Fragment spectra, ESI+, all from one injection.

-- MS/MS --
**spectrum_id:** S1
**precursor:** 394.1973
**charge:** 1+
120.0807(100) [C8H10N+]
72.0812(61) [C4H10N+]
247.1445(39) [C14H19N2O2+]
219.1495(38) [C13H19N2O+]
86.0966(21) [C5H12N+]
295.1290(18) [C14H19N2O5+ (C5H9NO lost)]
70.0657(16) [C4H8N+]
148.0607(10) [C5H10NO4+]
394.2008(10) [precursor]
74.0606(9) [C3H8NO+]
84.0446(8) [C4H6NO+]
84.0810(7) [C5H10N+]
121.0843(5)
233.7858(5)
60.0449(4) [C2H6NO+]
Annotation: Tentatively Val-Phe-Glu, CC(C)C(N)C(=O)NC(Cc1ccccc1)C(=O)NC(CCC(=O)O)C(=O)O or a related isomer (C19H27N3O6, [M+H]+). It comes off at 297 s. CE 30.
Ranked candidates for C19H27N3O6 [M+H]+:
Val-Phe-Glu, CC(C)C(N)C(=O)NC(Cc1ccccc1)C(=O)NC(CCC(=O)O)C(=O)O 53%
other 47%

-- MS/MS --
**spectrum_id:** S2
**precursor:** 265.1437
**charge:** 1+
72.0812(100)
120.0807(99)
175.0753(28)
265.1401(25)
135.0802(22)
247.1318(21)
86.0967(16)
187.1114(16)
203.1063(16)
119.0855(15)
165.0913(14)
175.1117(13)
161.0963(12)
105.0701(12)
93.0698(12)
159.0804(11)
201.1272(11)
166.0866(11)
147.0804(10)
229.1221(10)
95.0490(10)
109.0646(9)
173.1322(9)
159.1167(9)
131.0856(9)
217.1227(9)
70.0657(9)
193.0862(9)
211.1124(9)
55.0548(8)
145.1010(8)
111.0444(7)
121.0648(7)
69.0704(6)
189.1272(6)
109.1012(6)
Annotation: Mass differences fit CH2O2 + H2O to 201.1272, C6H10O4 to 119.0855. Small ions: 173.1322 C13H17+, 165.0913 C10H13O2+, 159.1167 C12H15+, 145.1010 C11H13+, 135.0802 C9H11O+, 131.0856 C10H11+, 121.0648 C8H9O+, 120.0807 C8H10N+, 119.0855 C9H11+, 111.0444 C6H7O2+, 109.1012 C8H13+, 109.0646 C7H9O+, 105.0701 C8H9+, 95.0490 C6H7O+, 93.0698 C7H9+, 86.0967 C5H12N+, 72.0812 C4H10N+, 70.0657 C4H8N+, 69.0704 C5H9+, 55.0548 C4H7+. Often a marker: 120.0807 (phenylalanine immonium), 86.0967 (leucine or isoleucine immonium); isomers are possible. It comes off at 297 s. CE 30.

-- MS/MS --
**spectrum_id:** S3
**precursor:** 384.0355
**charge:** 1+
384.0355(100) [precursor]
174.0221(77) [C6H8NO3S+]
254.9929(55) [C6H11N2O3S3+]
237.9661(46) [C6H8NO3S3+]
84.0446(35) [C4H6NO+]
105.9780(25)
110.0713(24) [C5H8N3+]
338.2093(16)
231.0433(16) [C8H11N2O4S+]
130.0500(15) [C5H8NO3+]
203.9783(14) [C6H6NO3S2+]
86.0967(12) [C5H12N+]
122.0272(11) [C3H8NO2S+]
70.0657(11) [C4H8N+]
321.0045(8) [C10H13N2O4S3+ (CH5NO2 lost)]
153.9991(8) [C3H8NO2S2+]
72.0814(7) [C4H10N+]
209.9709(6)
88.0761(6) [C4H10NO+]
199.0721(6) [C8H11N2O4+]
181.0605(5) [C8H9N2O3+]
84.0811(5) [C5H10N+]
367.0064(5)
173.0922(5) [C7H13N2O3+]
226.9987(4) [C5H11N2O2S3+]
137.9503(4)
156.0785(3)
80.0119(3)
108.0551(3)
320.1986(3)
Annotation: Best ion formula, uncertain: C11H18N3O6S3+. It comes off at 299 s. CE 30.
Ranked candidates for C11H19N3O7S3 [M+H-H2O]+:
NC(CCC(=O)NC(CSSSCC(N)C(=O)O)C(=O)O)C(=O)O (in silico) 9%
NC(CSSSCC(N)C(=O)NC(CCC(=O)O)C(=O)O)C(=O)O (in silico) 8%
other 83%

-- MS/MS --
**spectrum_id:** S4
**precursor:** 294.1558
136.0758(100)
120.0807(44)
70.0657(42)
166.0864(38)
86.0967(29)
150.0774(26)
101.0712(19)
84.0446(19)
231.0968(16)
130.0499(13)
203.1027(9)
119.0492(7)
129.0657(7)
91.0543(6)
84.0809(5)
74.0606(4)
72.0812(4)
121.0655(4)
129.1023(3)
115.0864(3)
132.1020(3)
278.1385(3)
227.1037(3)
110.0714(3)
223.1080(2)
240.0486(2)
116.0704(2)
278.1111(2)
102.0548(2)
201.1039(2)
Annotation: Small ions: 150.0774 C6H8N5+, 130.0499 C5H8NO3+, 129.0657 C5H9N2O2+, 120.0807 C8H10N+, 101.0712 C4H9N2O+, 91.0543 C7H7+, 86.0967 C5H12N+, 84.0809 C5H10N+, 84.0446 C4H6NO+, 70.0657 C4H8N+. Often a marker: 120.0807 (phenylalanine immonium), 86.0967 (leucine or isoleucine immonium), 84.0446 (glutamate or glutamine fragment); isomers are possible. Tentative formulas, best first: C13H20N5O3+ 0.27. It comes off at 300 s. CE 30.

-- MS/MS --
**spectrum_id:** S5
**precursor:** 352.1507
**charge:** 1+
120.0807(100) [C8H10N+]
166.0864(94) [C9H12NO2+]
187.0715(85) [C7H11N2O4+]
159.0765(75) [C6H11N2O3+]
141.0659(61) [C6H9N2O2+]
102.0550(54) [C4H8NO2+]
84.0445(27) [C4H6NO+]
124.0393(24) [C6H6NO2+]
86.0967(16) [C5H12N+]
136.0756(14) [C8H10NO+]
96.0445(14) [C5H6NO+]
69.0416(11)
70.0656(11) [C4H8N+]
121.0649(10) [C8H9O+]
207.1135(7) [C11H15N2O2+]
235.1087(7) [C12H15N2O3+]
72.0813(7) [C4H10N+]
143.1179(6) [C7H15N2O+]
167.0895(5)
56.0500(4) [C3H6N+]
121.0844(4)
114.0551(4)
70.0292(4)
63.0501(4)
85.0284(4)
142.0499(4)
277.1195(3)
186.8032(3)
352.1480(3) [precursor]
134.8234(3)
110.0712(3)
84.0810(3)
Annotation: Tentatively Gly-Glu-Phe, NCC(=O)NC(CCC(=O)O)C(=O)NC(Cc1ccccc1)C(=O)O or a related isomer (C16H21N3O6, [M+H]+). Likely class: Carboxylic acids and derivatives. It comes off at 300 s. CE 30.
Ranked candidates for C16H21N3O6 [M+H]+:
Gly-Glu-Phe, NCC(=O)NC(CCC(=O)O)C(=O)NC(Cc1ccccc1)C(=O)O 67%
Glu-Gly-Phe, NC(CCC(=O)O)C(=O)NCC(=O)NC(Cc1ccccc1)C(=O)O 4%
other 29%

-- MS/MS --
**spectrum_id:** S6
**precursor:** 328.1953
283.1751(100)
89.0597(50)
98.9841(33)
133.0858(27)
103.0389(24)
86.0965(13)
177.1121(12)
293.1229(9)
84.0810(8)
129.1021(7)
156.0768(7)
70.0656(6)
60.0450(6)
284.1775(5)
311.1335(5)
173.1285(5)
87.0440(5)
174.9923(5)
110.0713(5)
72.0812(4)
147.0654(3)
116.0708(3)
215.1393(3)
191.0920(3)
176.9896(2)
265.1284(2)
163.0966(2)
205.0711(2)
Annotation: Small ions: 173.1285 C8H17N2O2+, 129.1021 C6H13N2O+, 103.0389 C4H7O3+, 89.0597 C4H9O2+, 87.0440 C4H7O2+, 86.0965 C5H12N+, 84.0810 C5H10N+, 70.0656 C4H8N+, 60.0450 C2H6NO+. Often a marker: 89.0597 (polyethylene glycol unit); isomers are possible. The spectrum may be mixed. It comes off at 304 s. CE 30.

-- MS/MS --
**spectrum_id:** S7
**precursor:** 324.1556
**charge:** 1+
120.0806(100) [C8H10N+]
166.0863(98) [C9H12NO2+]
74.0605(83) [C3H8NO+]
159.0766(61) [C6H11N2O3+]
223.1078(49) [C11H15N2O3+]
131.0815(39) [C5H11N2O2+]
70.0656(33) [C4H8N+]
324.1560(23) [precursor]
86.0966(22) [C5H12N+]
84.0446(21) [C4H6NO+]
177.1023(19) [C10H13N2O+]
84.0810(13) [C5H10N+]
56.0501(11) [C3H6N+]
72.0814(10) [C4H10N+]
196.0962(9) [C10H14NO3+]
136.0755(8) [C8H10NO+]
179.0714(7) [C10H11O3+]
110.0705(7) [C5H8N3+]
131.0668(7)
146.0271(6)
215.8749(6)
116.0704(6) [C5H10NO2+]
254.7449(6)
129.1016(6) [C6H13N2O+]
185.0337(5)
Annotation: Likely Thr-Gly-Phe, CC(O)C(N)C(=O)NCC(=O)NC(Cc1ccccc1)C(=O)O or a close isomer (C15H21N3O5, [M+H]+). It comes off at 307 s. CE 30.
Ranked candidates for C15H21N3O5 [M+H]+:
Thr-Gly-Phe, CC(O)C(N)C(=O)NCC(=O)NC(Cc1ccccc1)C(=O)O 74%
other 26%

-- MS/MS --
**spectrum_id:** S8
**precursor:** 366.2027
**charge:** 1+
120.0807(100) [C8H10N+]
219.1494(47) [C13H19N2O+]
72.0813(44) [C4H10N+]
247.1440(35) [C14H19N2O2+]
86.0967(10) [C5H12N+]
348.1916(9) [C18H26N3O4+ (H2O lost)]
70.0656(7) [C4H8N+]
138.0549(5) [C7H8NO2+]
201.1236(4) [C9H17N2O3+]
84.0810(4)
121.0842(3)
102.0548(3)
248.1468(2)
55.0550(2)
117.1165(2)
129.1019(2)
314.2221(2)
Annotation: Tentatively Val-Phe-Thr, CC(C)C(N)C(=O)NC(Cc1ccccc1)C(=O)NC(C(=O)O)C(C)O or a related isomer (C18H27N3O5, [M+H]+). Likely class: Polypeptides. It comes off at 310 s. CE 30.
Ranked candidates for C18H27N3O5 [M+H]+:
Val-Phe-Thr, CC(C)C(N)C(=O)NC(Cc1ccccc1)C(=O)NC(C(=O)O)C(C)O 67%
other 33%

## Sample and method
MS platform: Thermo Scientific Q Exactive Plus
Repository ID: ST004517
